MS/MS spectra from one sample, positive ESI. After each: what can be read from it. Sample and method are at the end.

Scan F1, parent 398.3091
strong (>30%): 398.3105 [C23H44NO2S+ precursor]
medium (5-30%): 55.0549 [C4H7+] 57.0704 [C4H9+] 67.0545 [C5H7+] 69.0702 [C5H9+] 76.0217 [C2H6NS+] 81.0700 [C6H9+] 83.0855 [C6H11+] 87.0262 [C4H7S+] 95.0856 [C7H11+] 97.1013 [C7H13+] 112.9426 123.1176 [C9H15+] 147.1174 [C11H15+] 153.0818 294.3150 [C20H40N+] 352.3039 [C22H42NS+ (loss of CH2O2)] 365.3398
weak (<5%): 70.0281 [C3H4NO+]
Call: Ion formula probably C23H44NO2S+. (p = 0.70). RT 8.1 min.
Possible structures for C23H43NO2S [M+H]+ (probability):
15% CCCCCCCCC=CCCCCCCCCCC1NC(C(=O)O)CS1 (in silico)
85% not listed

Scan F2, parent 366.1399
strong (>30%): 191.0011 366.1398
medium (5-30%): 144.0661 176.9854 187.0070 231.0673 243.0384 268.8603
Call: Ion formula probably C14H24NO10+. A better scan would help confirm this. RT 8.2 min.

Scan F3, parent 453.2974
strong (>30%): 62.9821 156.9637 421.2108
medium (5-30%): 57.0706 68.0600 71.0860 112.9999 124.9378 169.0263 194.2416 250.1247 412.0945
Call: Ion formula C22H46O7P+; adduct and structure open. This ion alone may not settle the call. Much of the strong signal is not assigned to this ion. RT 8.3 min.

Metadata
Organism or sample type: Mus musculus
Instrument: Q Exactive
Extract: methanol-water (1:1)
Method: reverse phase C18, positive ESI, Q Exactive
Study: ABX 3D Mouse Plates 1-16
Repository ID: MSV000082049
